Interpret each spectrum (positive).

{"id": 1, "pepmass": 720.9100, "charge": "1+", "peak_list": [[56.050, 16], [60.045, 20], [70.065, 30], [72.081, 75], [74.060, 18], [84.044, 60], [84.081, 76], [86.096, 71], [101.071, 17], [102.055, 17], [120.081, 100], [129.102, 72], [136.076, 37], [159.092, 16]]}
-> Small ions: 159.092 C10H11N2+, 136.076 C8H10NO+, 129.102 C6H13N2O+, 120.081 C8H10N+, 102.055 C4H8NO2+, 101.071 C4H9N2O+, 86.096 C5H12N+, 84.081 C5H10N+, 84.044 C4H6NO+, 74.060 C3H8NO+, 72.081 C4H10N+, 70.065 C4H8N+, 60.045 C2H6NO+, 56.050 C3H6N+. tR 3.9 min.

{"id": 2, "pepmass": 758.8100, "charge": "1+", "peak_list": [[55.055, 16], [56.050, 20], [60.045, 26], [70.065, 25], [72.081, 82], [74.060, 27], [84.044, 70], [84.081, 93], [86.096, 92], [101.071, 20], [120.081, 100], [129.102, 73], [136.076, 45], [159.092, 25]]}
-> Small ions: 136.076 C8H10NO+, 120.081 C8H10N+, 86.096 C5H12N+, 84.081 C5H10N+, 84.044 C4H6NO+, 74.060 C3H8NO+, 72.081 C4H10N+, 70.065 C4H8N+, 60.045 C2H6NO+, 56.050 C3H6N+, 55.055 C4H7+. Formula candidates: C52H104NO+ (73% of fragment height). tR 4.0 min.

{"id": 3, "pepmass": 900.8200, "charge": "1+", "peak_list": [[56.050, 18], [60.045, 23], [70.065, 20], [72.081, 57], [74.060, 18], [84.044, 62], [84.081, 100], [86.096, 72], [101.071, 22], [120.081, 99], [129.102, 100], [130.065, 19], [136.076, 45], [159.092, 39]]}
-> Small ions: 159.092 C10H11N2+, 136.076 C8H10NO+, 130.065 C9H8N+, 129.102 C6H13N2O+, 120.081 C8H10N+, 101.071 C4H9N2O+, 86.096 C5H12N+, 84.081 C5H10N+, 84.044 C4H6NO+, 74.060 C3H8NO+, 72.081 C4H10N+, 70.065 C4H8N+, 60.045 C2H6NO+, 56.050 C3H6N+. tR 3.9 min.

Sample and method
Organism: Mus musculus
Mass spectrometer: Q Exactive
Run details: material: ileum; method: reverse phase C18, positive ESI, Q Exactive; extract: methanol-water (1:1)
Title: ABX 3D Mouse Plates 1-16
Tags: 3DMouse
